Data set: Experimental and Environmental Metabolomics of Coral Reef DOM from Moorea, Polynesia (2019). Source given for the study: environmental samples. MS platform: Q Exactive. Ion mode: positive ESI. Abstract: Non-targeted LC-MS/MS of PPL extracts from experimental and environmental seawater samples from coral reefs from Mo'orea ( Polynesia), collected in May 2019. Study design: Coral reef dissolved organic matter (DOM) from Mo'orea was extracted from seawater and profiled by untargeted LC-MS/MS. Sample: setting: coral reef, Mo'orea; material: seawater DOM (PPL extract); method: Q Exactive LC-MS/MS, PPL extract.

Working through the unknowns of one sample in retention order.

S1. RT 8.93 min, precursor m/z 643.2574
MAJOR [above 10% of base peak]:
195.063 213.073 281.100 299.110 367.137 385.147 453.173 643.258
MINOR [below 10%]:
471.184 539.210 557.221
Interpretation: Main product ions: 453.173 C20H30NaO10+, 385.147 C16H26NaO9+, 367.137 C16H24NaO8+, 299.110 C12H20NaO7+, 281.100 C12H18NaO6+, 195.063 C8H12NaO4+. Likely CC(O)CC(=O)OC(C)CC(=O)OC(C)CC(=O)OC(C)CC(=O)OC(C)CC(=O)OC(C)CC(=O)OC(C)CC(=O)O (C28H44O15, [M+Na]+). Class: Carboxylic acids and derivatives.
Ranked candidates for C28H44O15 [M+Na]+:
- CC(O)CC(=O)OC(C)CC(=O)OC(C)CC(=O)OC(C)CC(=O)OC(C)CC(=O)OC(C)CC(=O)OC(C)CC(=O)O (80%)
- not listed (20%)

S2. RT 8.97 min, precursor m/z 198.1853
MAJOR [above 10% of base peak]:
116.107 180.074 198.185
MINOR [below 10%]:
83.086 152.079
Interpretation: Peaks explained: 116.107 C6H14NO+, 83.086 C6H11+. [M+H]+ of C12H23NO; best candidate, uncertain: N-cyclohexylhexanamide, CCCCCC(=O)NC1CCCCC1.
Ranked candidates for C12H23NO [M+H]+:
- N-cyclohexylhexanamide, CCCCCC(=O)NC1CCCCC1 (59%)
- not listed (41%)

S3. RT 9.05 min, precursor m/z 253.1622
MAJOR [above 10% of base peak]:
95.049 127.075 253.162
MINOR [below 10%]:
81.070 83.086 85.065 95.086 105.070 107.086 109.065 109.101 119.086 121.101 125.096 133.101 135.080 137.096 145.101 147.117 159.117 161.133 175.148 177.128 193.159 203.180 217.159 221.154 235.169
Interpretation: Low-mass fragments fit 135.080 C9H11O+, 133.101 C10H13+, 121.101 C9H13+, 119.086 C9H11+, 109.101 C8H13+, 107.086 C8H11+, 95.086 C7H11+, 95.049 C6H7O+.

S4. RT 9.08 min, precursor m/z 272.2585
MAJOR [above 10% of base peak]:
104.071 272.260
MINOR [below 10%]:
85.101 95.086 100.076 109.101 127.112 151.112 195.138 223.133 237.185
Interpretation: Main product ions: 104.071 C4H10NO2+, 85.101 C6H13+. [M+H]+ of C16H33NO2; probably 2-(Dodecyldimethylammonio)acetate, CCCCCCCCCCCC[N+](C)(C)CC(=O)[O-] or a near isomer.
Ranked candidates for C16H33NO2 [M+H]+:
- 2-(Dodecyldimethylammonio)acetate, CCCCCCCCCCCC[N+](C)(C)CC(=O)[O-] (76%)
- not listed (24%)

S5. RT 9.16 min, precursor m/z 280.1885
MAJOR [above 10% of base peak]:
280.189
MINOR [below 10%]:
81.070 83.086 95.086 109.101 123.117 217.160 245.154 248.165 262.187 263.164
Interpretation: Composition C14H27NNaO3+; not identified further. Another ion of the same compound would help confirm this.

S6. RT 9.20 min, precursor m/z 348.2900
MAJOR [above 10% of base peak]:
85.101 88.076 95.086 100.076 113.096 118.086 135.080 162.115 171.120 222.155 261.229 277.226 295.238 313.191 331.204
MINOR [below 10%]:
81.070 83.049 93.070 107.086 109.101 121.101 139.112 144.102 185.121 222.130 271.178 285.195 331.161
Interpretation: Peaks explained: 135.080 C9H11O+, 113.096 C7H13O+, 95.086 C7H11+, 85.101 C6H13+. Best ion formula, uncertain: C22H38NO2+.

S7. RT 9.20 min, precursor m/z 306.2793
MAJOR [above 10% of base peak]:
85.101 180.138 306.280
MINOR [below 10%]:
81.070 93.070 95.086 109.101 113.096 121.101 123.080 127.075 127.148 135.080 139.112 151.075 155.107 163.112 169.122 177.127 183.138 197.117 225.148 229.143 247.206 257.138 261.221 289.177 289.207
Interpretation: Precursor loses C2H7N to 261.221. Assigned ions: 261.221 C18H29O+, 180.138 C11H18NO+, 139.112 C9H15O+, 135.080 C9H11O+, 95.086 C7H11+, 85.101 C6H13+. Ion C20H36NO+, likely [M+H]+ of C20H35NO; structure open.

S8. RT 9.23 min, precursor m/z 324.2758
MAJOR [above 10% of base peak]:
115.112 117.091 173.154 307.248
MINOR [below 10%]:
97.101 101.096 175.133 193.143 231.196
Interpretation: Low-mass fragments fit 117.091 C6H13O2+, 115.112 C7H15O+, 101.096 C6H13O+, 97.101 C7H13+.

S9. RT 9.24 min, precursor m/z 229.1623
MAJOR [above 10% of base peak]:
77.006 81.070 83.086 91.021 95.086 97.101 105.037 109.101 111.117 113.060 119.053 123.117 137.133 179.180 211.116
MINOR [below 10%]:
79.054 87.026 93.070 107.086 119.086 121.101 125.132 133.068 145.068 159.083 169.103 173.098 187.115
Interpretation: Tentative formulas, best first: C13H25OS+ (score 0.82, explains 93%). If right, neutral C13H24OS, [M+H]+. If C13H25OS+: main product ions: 123.117 C9H15+, 109.101 C8H13+, 95.086 C7H11+.

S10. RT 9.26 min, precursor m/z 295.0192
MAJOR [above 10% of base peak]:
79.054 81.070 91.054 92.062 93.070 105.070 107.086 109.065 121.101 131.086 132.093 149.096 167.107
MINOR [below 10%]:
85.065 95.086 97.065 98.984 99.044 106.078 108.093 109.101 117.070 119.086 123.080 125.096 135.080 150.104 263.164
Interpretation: Low-mass fragments fit 93.070 C7H9+, 91.054 C7H7+, 85.065 C5H9O+, 81.070 C6H9+, 79.054 C6H7+.

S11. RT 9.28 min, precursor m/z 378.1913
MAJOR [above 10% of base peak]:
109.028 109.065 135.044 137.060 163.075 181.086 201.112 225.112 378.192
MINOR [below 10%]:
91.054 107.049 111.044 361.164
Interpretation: [M+NH4]+ of C20H24O6; best candidate, uncertain: Dibenzo-18-crown-6, c1ccc2c(c1)OCCOCCOc1ccccc1OCCOCCO2.
Ranked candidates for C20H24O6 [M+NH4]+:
- Dibenzo-18-crown-6, c1ccc2c(c1)OCCOCCOc1ccccc1OCCOCCO2 (69%)
- c1ccc2c(c1)OCCOCCOCCOc1ccccc1OCCO2 (7%)
- not listed (24%)

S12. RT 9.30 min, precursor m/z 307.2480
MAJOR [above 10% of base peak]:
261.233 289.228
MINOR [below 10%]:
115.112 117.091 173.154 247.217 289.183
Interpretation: Best ion formula, uncertain: C16H35O5+. A better scan would help confirm this. Much of the strong signal is not assigned to this ion.

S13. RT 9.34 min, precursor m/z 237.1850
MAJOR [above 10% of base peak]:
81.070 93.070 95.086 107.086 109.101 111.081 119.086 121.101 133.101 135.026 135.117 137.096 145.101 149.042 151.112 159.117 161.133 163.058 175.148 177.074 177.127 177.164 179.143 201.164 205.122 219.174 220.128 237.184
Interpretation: Precursor loses H2O to 219.174, 2 H2O to 201.164, C2H4O2 to 177.164. Fragments: 219.174 C15H23O+, 109.101 C8H13+. Ion C15H25O2+, likely [M+H]+ of C15H24O2; structure open.

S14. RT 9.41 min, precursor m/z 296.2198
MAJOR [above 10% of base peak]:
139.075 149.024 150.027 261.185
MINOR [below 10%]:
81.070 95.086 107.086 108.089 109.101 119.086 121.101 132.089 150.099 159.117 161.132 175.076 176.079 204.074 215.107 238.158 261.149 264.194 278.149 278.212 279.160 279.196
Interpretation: Unassigned.

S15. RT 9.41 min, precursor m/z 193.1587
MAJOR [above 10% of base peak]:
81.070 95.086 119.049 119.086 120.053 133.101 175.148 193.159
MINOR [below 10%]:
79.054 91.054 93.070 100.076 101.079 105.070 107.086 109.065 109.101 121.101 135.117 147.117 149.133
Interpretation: Precursor loses H2O to 175.148. Main product ions: 175.148 C13H19+, 133.101 C10H13+, 119.086 C9H11+, 95.086 C7H11+. Composition C13H21O+; not identified further. Possibly formed in the source.

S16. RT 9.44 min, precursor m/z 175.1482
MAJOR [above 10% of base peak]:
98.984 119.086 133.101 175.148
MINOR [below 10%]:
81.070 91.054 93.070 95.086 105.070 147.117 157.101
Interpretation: Precursor loses C3H6 to 133.101, C4H8 to 119.086. Main product ions: 133.101 C10H13+, 119.086 C9H11+, 105.070 C8H9+. Composition C13H19+; not identified further. Possibly formed in the source.

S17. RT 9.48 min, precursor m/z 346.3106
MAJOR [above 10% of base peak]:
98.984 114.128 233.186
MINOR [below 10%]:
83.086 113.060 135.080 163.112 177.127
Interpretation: Peaks explained: 163.112 C11H15O+, 114.128 C7H16N+. Ion C23H40NO+, likely [M+H]+ of C23H39NO; structure open.

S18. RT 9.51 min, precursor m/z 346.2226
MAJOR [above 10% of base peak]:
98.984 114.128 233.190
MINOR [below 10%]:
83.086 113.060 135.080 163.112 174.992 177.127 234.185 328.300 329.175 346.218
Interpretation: Best ion formula, uncertain: C17H32NO6+. A better scan would help confirm this.

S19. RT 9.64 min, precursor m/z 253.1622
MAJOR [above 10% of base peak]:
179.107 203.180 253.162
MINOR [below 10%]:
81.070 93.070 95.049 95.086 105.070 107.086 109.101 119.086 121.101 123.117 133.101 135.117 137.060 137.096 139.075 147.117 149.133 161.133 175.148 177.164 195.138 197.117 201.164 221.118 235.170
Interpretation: Low-mass fragments fit 147.117 C11H15+, 133.101 C10H13+, 121.101 C9H13+, 119.086 C9H11+, 109.101 C8H13+, 107.086 C8H11+, 95.086 C7H11+, 81.070 C6H9+.
